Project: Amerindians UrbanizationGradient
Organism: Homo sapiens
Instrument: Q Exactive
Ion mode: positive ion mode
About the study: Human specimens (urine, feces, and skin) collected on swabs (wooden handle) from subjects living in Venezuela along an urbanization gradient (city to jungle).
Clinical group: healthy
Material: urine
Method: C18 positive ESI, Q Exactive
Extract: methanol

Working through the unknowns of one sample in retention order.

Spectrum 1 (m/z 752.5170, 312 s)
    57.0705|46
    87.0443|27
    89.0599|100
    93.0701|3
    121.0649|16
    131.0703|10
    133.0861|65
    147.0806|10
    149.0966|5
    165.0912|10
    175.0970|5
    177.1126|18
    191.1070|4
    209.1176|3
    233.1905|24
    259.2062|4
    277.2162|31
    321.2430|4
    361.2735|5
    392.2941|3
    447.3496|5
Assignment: Likely CC(C)(C)CC(C)(C)c1ccc(OCCOCCOCCOCCOCCOCCOCCOCCOCCOCCOCCOCCO)cc1 (C38H70O13, [M+NH4]+).
Annotated peaks: 57.0705 C4H9+ | 87.0443 C4H7O2+ | 89.0599 C4H9O2+ | 121.0649 C8H9O+ | 131.0703 C6H11O3+ | 133.0861 C6H13O3+ | 147.0806 C10H11O+ | 149.0966 C10H13O+ | 165.0912 C10H13O2+ | 175.0970 C8H15O4+ | 177.1126 C8H17O4+ | 233.1905 C16H25O+ | 277.2162 C18H29O2+ | 321.2430 C20H33O3+ | 361.2735 C23H37O3+
Ranked candidates for C38H70O13 [M+NH4]+: CC(C)(C)CC(C)(C)c1ccc(OCCOCCOCCOCCOCCOCCOCCOCCOCCOCCOCCOCCO)cc1 0.74 | CCCCCCCCc1ccc(OCCOCCOCCOCCOCCOCCOCCOCCOCCOCCOCCOCCO)cc1 0.04 | something else 0.22

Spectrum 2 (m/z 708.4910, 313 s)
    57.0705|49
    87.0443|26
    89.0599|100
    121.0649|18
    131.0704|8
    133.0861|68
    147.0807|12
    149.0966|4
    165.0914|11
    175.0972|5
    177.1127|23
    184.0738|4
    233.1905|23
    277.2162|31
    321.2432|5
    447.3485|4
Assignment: Likely Octoxynol-11, CC(C)(C)CC(C)(C)c1ccc(OCCOCCOCCOCCOCCOCCOCCOCCOCCOCCOCCO)cc1 (C36H66O12, [M+NH4]+). Class: Benzene and substituted derivatives.
Annotated peaks: 57.0705 C4H9+ | 87.0443 C4H7O2+ | 89.0599 C4H9O2+ | 121.0649 C8H9O+ | 131.0704 C6H11O3+ | 133.0861 C6H13O3+ | 147.0807 C10H11O+ | 165.0914 C10H13O2+ | 175.0972 C8H15O4+ | 177.1127 C8H17O4+ | 233.1905 C16H25O+ | 277.2162 C18H29O2+ | 321.2432 C20H33O3+
Ranked candidates for C36H66O12 [M+NH4]+: Octoxynol-11, CC(C)(C)CC(C)(C)c1ccc(OCCOCCOCCOCCOCCOCCOCCOCCOCCOCCOCCO)cc1 0.75 | CCCCCCCCc1ccc(OCCOCCOCCOCCOCCOCCOCCOCCOCCOCCOCCO)cc1 0.03 | something else 0.22

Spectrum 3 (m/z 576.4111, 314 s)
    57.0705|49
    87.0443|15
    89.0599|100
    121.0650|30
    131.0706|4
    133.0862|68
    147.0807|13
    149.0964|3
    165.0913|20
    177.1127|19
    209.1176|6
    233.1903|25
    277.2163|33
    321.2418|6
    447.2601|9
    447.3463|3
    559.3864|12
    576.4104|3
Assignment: Tentatively Anapoe-X-114, CC(C)(C)CC(C)(C)c1ccc(OCCOCCOCCOCCOCCOCCOCCOCCO)cc1 (C30H54O9, [M+NH4]+).
Annotated peaks: 57.0705 C4H9+ | 87.0443 C4H7O2+ | 89.0599 C4H9O2+ | 121.0650 C8H9O+ | 131.0706 C6H11O3+ | 133.0862 C6H13O3+ | 147.0807 C10H11O+ | 165.0913 C10H13O2+ | 177.1127 C8H17O4+ | 209.1176 C12H17O3+ | 233.1903 C16H25O+ | 277.2163 C18H29O2+ | 447.2601 C22H39O9+ | 559.3864 C30H55O9+ | 576.4104 C30H58NO9+ (precursor)
Ranked candidates for C30H54O9 [M+NH4]+: Anapoe-X-114, CC(C)(C)CC(C)(C)c1ccc(OCCOCCOCCOCCOCCOCCOCCOCCO)cc1 0.54 | CCCCCCCCc1ccc(OCCOCCOCCOCCOCCOCCOCCOCCO)cc1 0.11 | something else 0.35

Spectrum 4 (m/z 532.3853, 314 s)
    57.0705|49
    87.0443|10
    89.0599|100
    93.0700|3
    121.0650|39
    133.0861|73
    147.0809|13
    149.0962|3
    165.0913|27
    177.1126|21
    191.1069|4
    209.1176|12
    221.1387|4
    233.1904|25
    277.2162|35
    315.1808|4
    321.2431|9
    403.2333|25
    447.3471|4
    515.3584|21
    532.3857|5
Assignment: Likely CC(C)(C)CC(C)(C)c1ccc(OCCOCCOCCOCCOCCOCCOCCO)cc1 (C28H50O8, [M+NH4]+).
Annotated peaks: 57.0705 C4H9+ | 87.0443 C4H7O2+ | 121.0650 C8H9O+ | 147.0809 C10H11O+ | 165.0913 C10H13O2+ | 209.1176 C12H17O3+ | 233.1904 C16H25O+ | 277.2162 C18H29O2+ | 315.1808 C16H27O6+ | 403.2333 C20H35O8+ | 515.3584 C28H51O8+ | 532.3857 C28H54NO8+ (precursor)
Ranked candidates for C28H50O8 [M+NH4]+: CC(C)(C)CC(C)(C)c1ccc(OCCOCCOCCOCCOCCOCCOCCO)cc1 0.77 | something else 0.23

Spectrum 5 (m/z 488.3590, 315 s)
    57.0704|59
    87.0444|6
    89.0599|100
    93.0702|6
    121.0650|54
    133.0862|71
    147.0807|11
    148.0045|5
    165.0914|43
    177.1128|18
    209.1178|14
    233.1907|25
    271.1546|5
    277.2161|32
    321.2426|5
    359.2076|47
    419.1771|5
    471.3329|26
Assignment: Likely CC(C)(C)CC(C)(C)c1ccc(OCCOCCOCCOCCOCCOCCO)cc1 (C26H46O7, [M+NH4]+).
Annotated peaks: 57.0704 C4H9+ | 87.0444 C4H7O2+ | 93.0702 C7H9+ | 121.0650 C8H9O+ | 147.0807 C10H11O+ | 165.0914 C10H13O2+ | 209.1178 C12H17O3+ | 233.1907 C16H25O+ | 271.1546 C14H23O5+ | 359.2076 C18H31O7+ | 471.3329 C26H47O7+
Ranked candidates for C26H46O7 [M+NH4]+: CC(C)(C)CC(C)(C)c1ccc(OCCOCCOCCOCCOCCOCCO)cc1 0.78 | something else 0.22

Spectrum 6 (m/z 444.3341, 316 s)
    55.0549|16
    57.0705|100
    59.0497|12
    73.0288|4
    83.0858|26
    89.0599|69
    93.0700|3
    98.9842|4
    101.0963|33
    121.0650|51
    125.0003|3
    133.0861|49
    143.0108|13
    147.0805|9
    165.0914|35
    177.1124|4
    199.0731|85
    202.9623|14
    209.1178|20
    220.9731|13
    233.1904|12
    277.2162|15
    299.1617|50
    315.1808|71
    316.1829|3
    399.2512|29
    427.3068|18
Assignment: [M+NH4]+ of C24H42O6; a weak lead is CC(C)(C)CC(C)(C)c1ccc(OCCOCCOCCOCCOCCO)cc1 or something close to it.
Annotated peaks: 55.0549 C4H7+ | 57.0705 C4H9+ | 59.0497 C3H7O+ | 83.0858 C6H11+ | 101.0963 C6H13O+ | 121.0650 C8H9O+ | 147.0805 C10H11O+ | 165.0914 C10H13O2+ | 209.1178 C12H17O3+ | 233.1904 C16H25O+ | 315.1808 C16H27O6+ | 427.3068 C24H43O6+
Ranked candidates for C24H42O6 [M+NH4]+: CC(C)(C)CC(C)(C)c1ccc(OCCOCCOCCOCCOCCO)cc1 0.35 | something else 0.65

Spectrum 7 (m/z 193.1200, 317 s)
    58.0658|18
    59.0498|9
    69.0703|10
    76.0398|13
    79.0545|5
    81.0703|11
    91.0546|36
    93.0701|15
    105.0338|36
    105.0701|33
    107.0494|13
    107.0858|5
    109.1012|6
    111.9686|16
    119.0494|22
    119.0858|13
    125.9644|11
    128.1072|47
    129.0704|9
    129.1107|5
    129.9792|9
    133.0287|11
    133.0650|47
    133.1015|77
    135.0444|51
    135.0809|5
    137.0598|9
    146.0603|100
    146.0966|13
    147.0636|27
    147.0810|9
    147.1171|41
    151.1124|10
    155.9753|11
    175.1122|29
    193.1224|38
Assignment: Ion formula C12H17O2+; adduct and structure open.
Annotated peaks: 59.0498 C3H7O+ | 69.0703 C5H9+ | 79.0545 C6H7+ | 81.0703 C6H9+ | 91.0546 C7H7+ | 93.0701 C7H9+ | 105.0338 C7H5O+ | 105.0701 C8H9+ | 107.0494 C7H7O+ | 107.0858 C8H11+ | 109.1012 C8H13+ | 119.0494 C8H7O+ | 119.0858 C9H11+ | 129.0704 C10H9+ | 133.0650 C9H9O+ | 133.1015 C10H13+ | 135.0444 C8H7O2+ | 135.0809 C9H11O+ | 137.0598 C8H9O2+ | 147.0810 C10H11O+ | 147.1171 C11H15+ | 151.1124 C10H15O+ | 175.1122 C12H15O+ | 193.1224 C12H17O2+ (precursor)

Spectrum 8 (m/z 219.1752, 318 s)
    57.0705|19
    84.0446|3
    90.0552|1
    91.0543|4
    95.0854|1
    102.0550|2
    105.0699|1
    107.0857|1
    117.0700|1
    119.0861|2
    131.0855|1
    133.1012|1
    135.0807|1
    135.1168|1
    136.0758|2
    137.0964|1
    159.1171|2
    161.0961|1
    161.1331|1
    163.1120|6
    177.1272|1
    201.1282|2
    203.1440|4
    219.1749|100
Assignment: Ion C15H23O+, likely [M+H]+ of C15H22O; structure open.
Annotated peaks: 57.0705 C4H9+ | 91.0543 C7H7+ | 117.0700 C9H9+ | 119.0861 C9H11+ | 133.1012 C10H13+ | 135.0807 C9H11O+ | 135.1168 C10H15+ | 137.0964 C9H13O+ | 159.1171 C12H15+ | 161.0961 C11H13O+ | 161.1331 C12H17+ | 163.1120 C11H15O+ | 177.1272 C12H17O+ | 203.1440 C14H19O+ | 219.1749 C15H23O+ (precursor)
Ranked candidates for C15H22O [M+H]+: 3,5-Di-tert-butylbenzaldehyde, CC(C)(C)c1cc(C=O)cc(C(C)(C)C)c1 0.20 | something else 0.80

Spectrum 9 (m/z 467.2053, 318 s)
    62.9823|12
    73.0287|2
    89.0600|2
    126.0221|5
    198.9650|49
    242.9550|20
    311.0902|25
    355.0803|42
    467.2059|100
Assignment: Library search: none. Formula candidates: C19H35N2O9S+ (score 0.19, explains 82%).

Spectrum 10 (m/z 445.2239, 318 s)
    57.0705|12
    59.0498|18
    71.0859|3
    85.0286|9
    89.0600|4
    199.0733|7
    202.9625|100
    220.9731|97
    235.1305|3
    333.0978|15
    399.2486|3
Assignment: Tentatively Docusate, CCCCC(CC)COC(=O)CC(C(=O)OCC(CC)CCCC)S(=O)(=O)O (C20H38O7S, [M+Na]+). Class: Fatty Acyls.
Annotated peaks: 57.0705 C4H9+ | 59.0498 C3H7O+ | 85.0286 C4H5O2+ | 202.9625 C4H4NaO6S+ | 220.9731 C4H6NaO7S+ | 333.0978 C12H22NaO7S+
Ranked candidates for C20H38O7S [M+Na]+: Docusate, CCCCC(CC)COC(=O)CC(C(=O)OCC(CC)CCCC)S(=O)(=O)O 0.69 | 1,4-dioctoxy-1,4-dioxobutane-2-sulfonic acid, CCCCCCCCOC(=O)CC(C(=O)OCCCCCCCC)S(=O)(=O)O 0.06 | something else 0.25

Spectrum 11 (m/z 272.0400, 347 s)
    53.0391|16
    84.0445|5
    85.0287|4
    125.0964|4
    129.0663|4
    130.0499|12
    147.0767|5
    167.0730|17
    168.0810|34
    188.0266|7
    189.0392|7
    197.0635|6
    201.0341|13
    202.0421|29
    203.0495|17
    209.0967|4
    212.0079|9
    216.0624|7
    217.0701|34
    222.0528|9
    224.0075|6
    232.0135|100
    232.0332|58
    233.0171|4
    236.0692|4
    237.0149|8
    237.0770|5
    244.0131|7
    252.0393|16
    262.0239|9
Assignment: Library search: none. No formula scored well. By mass alone: 130.0499 C5H8NO3+, 53.0391 C4H5+.

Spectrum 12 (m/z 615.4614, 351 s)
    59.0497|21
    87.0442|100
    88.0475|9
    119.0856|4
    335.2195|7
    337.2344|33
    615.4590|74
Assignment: Tentative composition C36H64NaO6+.
Annotated peaks: 59.0497 C3H7O+ | 87.0442 C4H7O2+ | 335.2195 C18H32NaO4+ | 337.2344 C18H34NaO4+ | 615.4590 C36H64NaO6+ (precursor)

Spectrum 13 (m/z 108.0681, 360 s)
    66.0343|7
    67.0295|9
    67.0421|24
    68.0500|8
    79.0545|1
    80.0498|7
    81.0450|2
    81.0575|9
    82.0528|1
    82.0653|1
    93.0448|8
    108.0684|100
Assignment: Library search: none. No formula scored well. Losses from the precursor: HCN to 81.0575. By mass alone: 93.0448 C5H5N2+, 81.0450 C4H5N2+, 80.0498 C5H6N+, 79.0545 C6H7+, 68.0500 C4H6N+, 67.0295 C3H3N2+, 66.0343 C4H4N+.

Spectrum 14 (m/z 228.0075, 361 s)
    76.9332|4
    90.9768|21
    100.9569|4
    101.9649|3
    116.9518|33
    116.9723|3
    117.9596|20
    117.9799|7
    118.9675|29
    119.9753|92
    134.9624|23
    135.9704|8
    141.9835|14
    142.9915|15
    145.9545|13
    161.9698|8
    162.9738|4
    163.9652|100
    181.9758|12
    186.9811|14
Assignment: Reads as inorganic or metal-containing ion.

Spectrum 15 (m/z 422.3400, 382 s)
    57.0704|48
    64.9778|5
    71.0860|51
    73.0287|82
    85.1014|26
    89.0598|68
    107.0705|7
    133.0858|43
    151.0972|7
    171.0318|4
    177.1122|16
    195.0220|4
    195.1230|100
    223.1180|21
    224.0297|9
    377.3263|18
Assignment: Tentative composition C24H49KNO2+. Another ion of the same compound would help confirm this.
Annotated peaks: 57.0704 C4H9+ | 71.0860 C5H11+ | 73.0287 C3H5O2+ | 85.1014 C6H13+
